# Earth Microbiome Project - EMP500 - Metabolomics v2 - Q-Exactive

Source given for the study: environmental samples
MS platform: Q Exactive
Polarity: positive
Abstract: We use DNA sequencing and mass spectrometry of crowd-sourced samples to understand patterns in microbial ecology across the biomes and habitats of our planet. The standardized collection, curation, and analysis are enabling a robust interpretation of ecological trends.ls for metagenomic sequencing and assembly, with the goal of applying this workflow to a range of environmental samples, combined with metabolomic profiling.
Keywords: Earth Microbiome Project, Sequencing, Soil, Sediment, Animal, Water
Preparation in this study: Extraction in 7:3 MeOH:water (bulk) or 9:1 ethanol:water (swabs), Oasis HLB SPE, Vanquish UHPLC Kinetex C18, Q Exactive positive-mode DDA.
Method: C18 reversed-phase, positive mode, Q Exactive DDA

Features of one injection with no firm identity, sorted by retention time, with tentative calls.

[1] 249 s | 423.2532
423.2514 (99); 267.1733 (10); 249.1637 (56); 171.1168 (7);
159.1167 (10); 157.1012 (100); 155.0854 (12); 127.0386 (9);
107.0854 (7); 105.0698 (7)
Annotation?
Candidate ion formulas, none certain: C27H35O4+, score 0.68. Under C27H35O4+: peaks explained: 267.1733 C19H23O+, 249.1637 C19H21+, 171.1168 C13H15+, 159.1167 C12H15+, 157.1012 C12H13+, 155.0854 C12H11+, 127.0386 C6H7O3+, 107.0854 C8H11+, 105.0698 C8H9+.

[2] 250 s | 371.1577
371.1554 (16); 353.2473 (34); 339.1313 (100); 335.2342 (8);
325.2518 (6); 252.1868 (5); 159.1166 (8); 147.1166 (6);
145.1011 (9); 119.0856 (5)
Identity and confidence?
C18H24N2NaO5+; most likely C18H24N2O5 as [M+Na]+. No structure assigned. Another ion of the same compound would help confirm this. Estimated probability 0.83.
Peak formulas, by exact mass: 119.0856 C9H11+ | 145.1011 C11H13+ | 147.1166 C11H15+ | 159.1166 C12H15+ | 339.1313 C17H20N2NaO4+ (CH4O lost) | 371.1554 precursor

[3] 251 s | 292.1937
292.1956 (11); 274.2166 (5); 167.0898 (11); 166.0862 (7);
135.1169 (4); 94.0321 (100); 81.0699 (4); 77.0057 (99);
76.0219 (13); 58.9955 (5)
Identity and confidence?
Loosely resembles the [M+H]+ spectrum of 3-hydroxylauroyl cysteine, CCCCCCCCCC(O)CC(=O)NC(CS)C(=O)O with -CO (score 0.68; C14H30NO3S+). Candidate ion formulas, none certain: C14H30NO3S+, score 0.83. If right, neutral C14H29NO3S, [M+H]+. Under C14H30NO3S+: fragment formulas: 94.0321 C2H8NOS+, 77.0057 C2H5OS+, 76.0219 C2H6NS+, 58.9955 C2H3S+.

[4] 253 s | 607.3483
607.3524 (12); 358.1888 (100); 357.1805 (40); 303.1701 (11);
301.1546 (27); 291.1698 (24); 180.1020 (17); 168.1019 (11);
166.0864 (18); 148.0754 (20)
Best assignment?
Candidate ion formulas, none certain: C34H47N4O6+, score 0.13. Low-mass fragments fit 168.1019 C9H14NO2+, 166.0864 C9H12NO2+.

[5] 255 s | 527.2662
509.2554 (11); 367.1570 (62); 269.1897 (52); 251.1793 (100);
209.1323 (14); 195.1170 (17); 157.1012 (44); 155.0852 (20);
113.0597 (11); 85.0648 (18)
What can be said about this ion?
Candidate ion formulas, none certain: C27H43O8S+, score 0.72. Under C27H43O8S+: fragment formulas: 509.2554 C27H41O7S+, 367.1570 C19H27O5S+, 269.1897 C19H25O+, 251.1793 C19H23+, 209.1323 C16H17+, 195.1170 C15H15+, 157.1012 C12H13+, 155.0852 C12H11+, 113.0597 C6H9O2+, 85.0648 C5H9O+. Precursor loses H2O to 509.2554.

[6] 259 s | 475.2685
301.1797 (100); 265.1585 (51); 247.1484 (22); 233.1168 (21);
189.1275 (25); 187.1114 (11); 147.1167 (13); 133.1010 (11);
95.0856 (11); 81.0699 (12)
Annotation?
Ion formula probably C27H39O7+. Estimated probability 0.56.
Peak formulas, by exact mass: 81.0699 C6H9+ | 95.0856 C7H11+ | 133.1010 C10H13+ | 147.1167 C11H15+ | 187.1114 C13H15O+ | 189.1275 C13H17O+ | 233.1168 C14H17O3+ | 247.1484 C19H19+ | 265.1585 C19H21O+ | 301.1797 C19H25O3+ (C8H14O4 lost)

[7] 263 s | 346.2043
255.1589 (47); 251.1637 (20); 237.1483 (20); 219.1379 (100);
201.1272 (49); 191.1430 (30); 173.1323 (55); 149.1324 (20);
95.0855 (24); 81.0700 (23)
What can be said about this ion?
Candidate ion formulas, none certain: C17H32NO4S+, score 0.76. Under C17H32NO4S+: assigned ions: 255.1589 C14H23O4+, 251.1637 C15H23O3+, 237.1483 C14H21O3+, 219.1379 C14H19O2+, 201.1272 C14H17O+, 191.1430 C13H19O+, 173.1323 C13H17+, 149.1324 C11H17+, 95.0855 C7H11+, 81.0700 C6H9+.

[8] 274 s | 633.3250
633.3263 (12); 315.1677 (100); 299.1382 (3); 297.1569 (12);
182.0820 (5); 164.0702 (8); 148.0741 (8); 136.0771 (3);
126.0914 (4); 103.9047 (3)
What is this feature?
C33H46N4NaO7+; most likely C33H46N4O7 as [M+Na]+. No structure assigned. Likely class: Tetrapyrroles and derivatives. Another ion of the same compound would help confirm this. Estimated probability 0.78.
Peak formulas, by exact mass: 126.0914 C7H12NO+ | 164.0702 C9H10NO2+ | 297.1569 C16H22N2NaO2+ | 315.1677 C16H24N2NaO3+ | 633.3263 precursor

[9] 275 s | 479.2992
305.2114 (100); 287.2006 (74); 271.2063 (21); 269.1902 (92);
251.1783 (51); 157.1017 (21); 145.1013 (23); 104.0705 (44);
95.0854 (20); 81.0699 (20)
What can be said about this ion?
Low-mass fragments fit 145.1013 C11H13+, 104.0705 C4H10NO2+, 95.0854 C7H11+, 81.0699 C6H9+.

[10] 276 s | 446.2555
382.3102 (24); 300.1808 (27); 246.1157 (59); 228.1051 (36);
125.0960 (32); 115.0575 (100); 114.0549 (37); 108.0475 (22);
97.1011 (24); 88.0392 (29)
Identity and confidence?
Candidate ion formulas, none certain: C22H40NO6S+, score 0.48. Low-mass fragments fit 125.0960 C8H13O+, 114.0549 C5H8NO2+, 97.1011 C7H13+, 88.0392 C3H6NO2+.

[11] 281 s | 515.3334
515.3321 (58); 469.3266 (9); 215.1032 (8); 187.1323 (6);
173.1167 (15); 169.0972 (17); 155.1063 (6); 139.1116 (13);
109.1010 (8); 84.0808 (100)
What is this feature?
Candidate ion formulas, none certain: C27H43N6O4+, score 0.43. Low-mass fragments fit 173.1167 C9H17O3+, 169.0972 C8H13N2O2+, 155.1063 C9H15O2+, 139.1116 C9H15O+, 109.1010 C8H13+, 84.0808 C5H10N+. Commonly read as 84.0808 (lysine or pipecolate immonium), though other structures fit.

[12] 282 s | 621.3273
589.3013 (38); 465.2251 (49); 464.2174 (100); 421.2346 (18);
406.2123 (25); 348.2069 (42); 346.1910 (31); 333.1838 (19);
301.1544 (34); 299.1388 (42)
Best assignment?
C34H45N4O7+; most likely C34H44N4O7 as [M+H]+. No structure assigned. Estimated probability 0.74.
Peak formulas, by exact mass: 299.1388 C17H19N2O3+ | 301.1544 C17H21N2O3+ | 333.1838 C23H25O2+ | 346.1910 C22H24N3O+ | 348.2069 C22H26N3O+ | 406.2123 C24H28N3O3+ | 421.2346 C25H31N3O3+• | 464.2174 C26H30N3O5+ (C8H15NO2 lost) | 465.2251 C26H31N3O5+• | 589.3013 C33H41N4O6+ (CH4O lost)

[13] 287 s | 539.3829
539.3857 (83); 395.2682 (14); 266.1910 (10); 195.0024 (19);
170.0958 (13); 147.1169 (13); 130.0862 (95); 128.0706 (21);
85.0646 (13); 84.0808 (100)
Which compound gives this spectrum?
Candidate ion formulas, none certain: C33H51N2O4+, score 0.21. Low-mass fragments fit 170.0958 C12H12N+, 147.1169 C11H15+, 130.0862 C6H12NO2+, 128.0706 C6H10NO2+, 85.0646 C5H9O+, 84.0808 C5H10N+. Commonly read as 84.0808 (lysine or pipecolate immonium), though other structures fit.

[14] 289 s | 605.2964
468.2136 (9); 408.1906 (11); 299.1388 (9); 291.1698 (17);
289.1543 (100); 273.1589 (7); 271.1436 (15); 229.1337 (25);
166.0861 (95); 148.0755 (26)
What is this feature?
C33H41N4O7+; most likely C33H40N4O7 as [M+H]+. No structure assigned. Likely class: Tetrapyrroles and derivatives. Estimated probability 0.72.
Peak formulas, by exact mass: 148.0755 C9H10NO+ | 166.0861 C9H12NO2+ | 229.1337 C14H17N2O+ | 271.1436 C16H19N2O2+ | 273.1589 C16H21N2O2+ | 289.1543 C16H21N2O3+ | 291.1698 C16H23N2O3+ | 299.1388 C17H19N2O3+ | 408.1906 C23H26N3O4+ (C10H15NO3 lost) | 468.2136 C25H30N3O6+ (C8H11NO lost)

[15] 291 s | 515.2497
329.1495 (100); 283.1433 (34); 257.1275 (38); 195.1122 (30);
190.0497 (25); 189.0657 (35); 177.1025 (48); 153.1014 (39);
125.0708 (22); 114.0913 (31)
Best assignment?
Low-mass fragments fit 125.0708 C6H9N2O+, 114.0913 C6H12NO+.

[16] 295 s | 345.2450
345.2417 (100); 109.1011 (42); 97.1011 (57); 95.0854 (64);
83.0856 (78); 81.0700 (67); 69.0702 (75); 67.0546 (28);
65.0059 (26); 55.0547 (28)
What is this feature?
Candidate ion formulas, none certain: C19H37O3S+, score 0.45. Low-mass fragments fit 109.1011 C8H13+, 97.1011 C7H13+, 95.0854 C7H11+, 83.0856 C6H11+, 81.0700 C6H9+, 69.0702 C5H9+, 67.0546 C5H7+, 55.0547 C4H7+.

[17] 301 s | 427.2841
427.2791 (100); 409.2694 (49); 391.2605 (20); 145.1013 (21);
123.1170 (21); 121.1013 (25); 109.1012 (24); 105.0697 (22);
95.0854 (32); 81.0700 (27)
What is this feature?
Low-mass fragments fit 145.1013 C11H13+, 123.1170 C9H15+, 109.1012 C8H13+, 105.0697 C8H9+, 95.0854 C7H11+, 81.0700 C6H9+.

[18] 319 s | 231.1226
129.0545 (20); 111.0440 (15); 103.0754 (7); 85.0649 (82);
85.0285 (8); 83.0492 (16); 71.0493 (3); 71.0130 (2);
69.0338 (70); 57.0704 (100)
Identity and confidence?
[M+H]+ of C11H18O5; best candidate, uncertain: CC(C)CC(=O)OC1COC2C(O)COC12. Estimated probability 0.58.
Chance of each structure for C11H18O5 [M+H]+: CC(C)CC(=O)OC1COC2C(O)COC12, p=0.58 | CCC(C)C(=O)OC1COC2C(O)COC12, p=0.06 | other, p=0.36
Peak formulas, by exact mass: 57.0704 C4H9+ (C7H10O5 lost) | 69.0338 C4H5O+ (C7H14O4 lost) | 83.0492 C5H7O+ (C6H12O4 lost) | 85.0285 C4H5O2+ (C7H14O3 lost) | 85.0649 C5H9O+ (C6H10O4 lost) | 103.0754 C5H11O2+ (C6H8O3 lost) | 111.0440 C6H7O2+ (C5H12O3 lost) | 129.0545 C6H9O3+ (C5H10O2 lost)

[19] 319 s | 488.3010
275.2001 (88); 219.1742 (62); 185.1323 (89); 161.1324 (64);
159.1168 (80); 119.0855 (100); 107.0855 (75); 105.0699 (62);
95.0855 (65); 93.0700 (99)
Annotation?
Ion formula probably C28H42NO6+. Another ion of the same compound would help confirm this. Estimated probability 0.69.
Peak formulas, by exact mass: 93.0700 C7H9+ | 95.0855 C7H11+ | 105.0699 C8H9+ | 107.0855 C8H11+ | 119.0855 C9H11+ | 159.1168 C12H15+ | 161.1324 C12H17+ | 185.1323 C14H17+ | 219.1742 C15H23O+ | 275.2001 C18H27O2+

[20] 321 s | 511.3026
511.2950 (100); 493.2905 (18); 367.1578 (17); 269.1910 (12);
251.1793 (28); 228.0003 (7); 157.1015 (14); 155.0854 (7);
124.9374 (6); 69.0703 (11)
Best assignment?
Low-mass fragments fit 157.1015 C12H13+, 155.0854 C12H11+, 69.0703 C5H9+.

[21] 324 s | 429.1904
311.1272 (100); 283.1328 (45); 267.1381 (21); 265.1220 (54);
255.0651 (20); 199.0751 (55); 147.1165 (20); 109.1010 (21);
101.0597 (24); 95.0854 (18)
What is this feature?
Precursor loses C6H10O4 to 283.1328, C6H10O5 to 267.1381. Low-mass fragments fit 147.1165 C11H15+, 109.1010 C8H13+, 101.0597 C5H9O2+, 95.0854 C7H11+.

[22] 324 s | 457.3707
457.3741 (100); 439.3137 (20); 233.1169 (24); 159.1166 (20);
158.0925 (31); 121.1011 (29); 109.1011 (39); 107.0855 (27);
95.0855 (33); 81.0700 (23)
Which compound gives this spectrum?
Low-mass fragments fit 159.1166 C12H15+, 158.0925 C6H12N3O2+, 109.1011 C8H13+, 107.0855 C8H11+, 95.0855 C7H11+, 81.0700 C6H9+.

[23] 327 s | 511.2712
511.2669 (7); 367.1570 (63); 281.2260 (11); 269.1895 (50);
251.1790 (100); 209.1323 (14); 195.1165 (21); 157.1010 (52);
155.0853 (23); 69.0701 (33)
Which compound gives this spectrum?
C27H43O7S+; most likely C27H42O7S as [M+H]+. No structure assigned. Estimated probability 0.74.
Chance of each structure for C27H42O7S [M+H]+: CC1CCC2(OC1)OC1CC3C4CC=C5CC(O)CC(OS(=O)(=O)O)C5(C)C4CCC3(C)C1C2C, p=0.15 | other, p=0.85
Peak formulas, by exact mass: 69.0701 C5H9+ | 155.0853 C12H11+ | 157.1010 C12H13+ | 195.1165 C15H15+ | 209.1323 C16H17+ | 251.1790 C19H23+ | 269.1895 C19H25O+ | 281.2260 C21H29+ | 367.1570 C19H27O5S+ (C8H16O2 lost) | 511.2669 precursor

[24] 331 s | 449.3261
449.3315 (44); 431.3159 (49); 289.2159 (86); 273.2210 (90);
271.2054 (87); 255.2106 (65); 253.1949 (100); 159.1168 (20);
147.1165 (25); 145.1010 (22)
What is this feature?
C27H45O5+; most likely C27H44O5 as [M+H]+. No structure assigned. Estimated probability 0.90.
Peak formulas, by exact mass: 145.1010 C11H13+ | 147.1165 C11H15+ | 159.1168 C12H15+ | 255.2106 C19H27+ (C8H18O5 lost) | 271.2054 C19H27O+ (C8H18O4 lost) | 273.2210 C19H29O+ (C8H16O4 lost) | 289.2159 C19H29O2+ (C8H16O3 lost) | 431.3159 C27H43O4+ (H2O lost)

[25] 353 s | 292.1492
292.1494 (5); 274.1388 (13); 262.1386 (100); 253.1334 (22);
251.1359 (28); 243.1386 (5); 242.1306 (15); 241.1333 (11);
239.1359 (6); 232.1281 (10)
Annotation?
Candidate ion formulas, none certain: C13H27NO2PS+, score 0.76. If right, neutral C13H26NO2PS, [M+H]+. Precursor loses H2O to 274.1388, CH2O to 262.1386, C2H4O2 to 232.1281.

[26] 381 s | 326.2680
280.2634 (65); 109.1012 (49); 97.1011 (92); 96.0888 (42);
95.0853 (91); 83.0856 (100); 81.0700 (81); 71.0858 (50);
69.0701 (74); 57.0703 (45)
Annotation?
Candidate ion formulas, none certain: C19H36NO3+, score 0.76. If right, neutral C19H35NO3, [M+H]+. Under C19H36NO3+: main product ions: 280.2634 C18H34NO+, 109.1012 C8H13+, 97.1011 C7H13+, 95.0853 C7H11+, 83.0856 C6H11+, 81.0700 C6H9+, 71.0858 C5H11+, 69.0701 C5H9+, 57.0703 C4H9+. Precursor loses CH2O2 to 280.2634.

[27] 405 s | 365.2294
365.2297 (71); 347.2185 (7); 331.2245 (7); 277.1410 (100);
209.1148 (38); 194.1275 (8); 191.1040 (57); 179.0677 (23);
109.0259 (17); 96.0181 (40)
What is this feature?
C19H34NaO5+; most likely C19H34O5 as [M+Na]+. No structure assigned. This scan alone may not settle the call. Estimated probability 0.89.
Peak formulas, by exact mass: 109.0259 C4H6NaO2+ | 179.0677 C8H12NaO3+ (C11H22O2 lost) | 191.1040 C10H16NaO2+ (C9H18O3 lost) | 209.1148 C10H18NaO3+ (C9H16O2 lost) | 277.1410 C14H22NaO4+ (C5H12O lost) | 347.2185 C19H32NaO4+ (H2O lost) | 365.2297 precursor

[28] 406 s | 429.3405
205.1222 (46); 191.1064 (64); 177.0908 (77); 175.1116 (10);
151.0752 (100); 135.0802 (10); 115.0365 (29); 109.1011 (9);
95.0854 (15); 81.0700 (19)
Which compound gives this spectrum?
Candidate ion formulas, none certain: C25H49O3S+, score 0.10. Low-mass fragments fit 151.0752 C9H11O2+, 135.0802 C9H11O+, 109.1011 C8H13+, 95.0854 C7H11+, 81.0700 C6H9+.

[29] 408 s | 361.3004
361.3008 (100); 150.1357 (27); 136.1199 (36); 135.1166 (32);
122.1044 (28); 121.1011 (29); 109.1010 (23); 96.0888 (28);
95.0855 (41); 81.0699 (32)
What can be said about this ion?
Low-mass fragments fit 109.1010 C8H13+, 95.0855 C7H11+, 81.0699 C6H9+.

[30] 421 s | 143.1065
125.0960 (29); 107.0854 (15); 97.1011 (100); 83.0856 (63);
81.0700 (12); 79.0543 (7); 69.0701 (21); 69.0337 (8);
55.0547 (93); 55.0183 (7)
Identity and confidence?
[M+H]+ of C8H14O2; a weak lead is gamma-Octanolactone, CCCCC1CCC(=O)O1 or something close to it. Likely class: Lactones. Estimated probability 0.67.
Chance of each structure for C8H14O2 [M+H]+: gamma-Octanolactone, CCCCC1CCC(=O)O1, p=0.49 | CCCC1CCCC(=O)O1, p=0.17 | other, p=0.34
Peak formulas, by exact mass: 55.0183 C3H3O+ (C5H12O lost) | 55.0547 C4H7+ (C4H8O2 lost) | 69.0337 C4H5O+ (C4H10O lost) | 69.0701 C5H9+ (C3H6O2 lost) | 79.0543 C6H7+ (C2H8O2 lost) | 81.0700 C6H9+ (C2H6O2 lost) | 83.0856 C6H11+ (C2H4O2 lost) | 97.1011 C7H13+ (CH2O2 lost) | 107.0854 C8H11+ (2 H2O lost) | 125.0960 C8H13O+ (H2O lost)

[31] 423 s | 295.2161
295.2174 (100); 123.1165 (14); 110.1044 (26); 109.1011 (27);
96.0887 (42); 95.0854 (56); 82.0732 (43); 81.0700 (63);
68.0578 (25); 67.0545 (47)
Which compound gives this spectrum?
Candidate ion formulas, none certain: C20H27N2+, score 0.13. Low-mass fragments fit 123.1165 C9H15+, 109.1011 C8H13+, 95.0854 C7H11+, 81.0700 C6H9+, 67.0545 C5H7+.

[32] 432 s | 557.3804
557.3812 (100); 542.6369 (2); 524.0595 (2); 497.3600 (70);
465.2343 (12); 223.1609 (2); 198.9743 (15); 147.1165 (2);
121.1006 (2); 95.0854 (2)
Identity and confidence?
Ion formula probably C32H54NaO6+. Estimated probability 0.84.
Chance of each structure for C32H54O6 [M+Na]+: Concentricol D, CC(=O)OCC(C)=CCCC1(C)C2CCC(C)(O2)C1CCC=C(C)CCC(O)C(C)(O)CCC=C(C)CO, p=0.16 | CC(=O)OC1CC2C3(C)CCC(O)C(C)(C)C3CCC2(C)C2(C)CCC(O)(C3(C)CCC(C(C)(C)O)O3)C12, p=0.12 | other, p=0.72
Peak formulas, by exact mass: 497.3600 C30H50NaO4+ (C2H4O2 lost) | 557.3812 precursor

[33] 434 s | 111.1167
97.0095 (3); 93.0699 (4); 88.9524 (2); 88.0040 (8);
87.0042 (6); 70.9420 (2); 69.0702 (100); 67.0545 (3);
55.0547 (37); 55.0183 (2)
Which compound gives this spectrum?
C8H15+; most likely C8H16O as [M+H-H2O]+. No structure assigned. This scan alone may not settle the call. Estimated probability 0.85.
Chance of each structure for C8H16O [M+H-H2O]+: 1-Octen-3-ol, C=CC(O)CCCCC, p=0.22 | other, p=0.78
Peak formulas, by exact mass: 55.0547 C4H7+ (C4H8 lost) | 69.0702 C5H9+ (C3H6 lost)

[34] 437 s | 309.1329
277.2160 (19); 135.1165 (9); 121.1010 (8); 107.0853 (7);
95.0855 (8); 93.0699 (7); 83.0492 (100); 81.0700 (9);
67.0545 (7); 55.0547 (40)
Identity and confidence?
Ion formula probably C16H21O6+. Estimated probability 0.87.
Peak formulas, by exact mass: 55.0547 C4H7+ | 67.0545 C5H7+ | 81.0700 C6H9+ | 83.0492 C5H7O+ | 93.0699 C7H9+ | 95.0855 C7H11+ | 107.0853 C8H11+
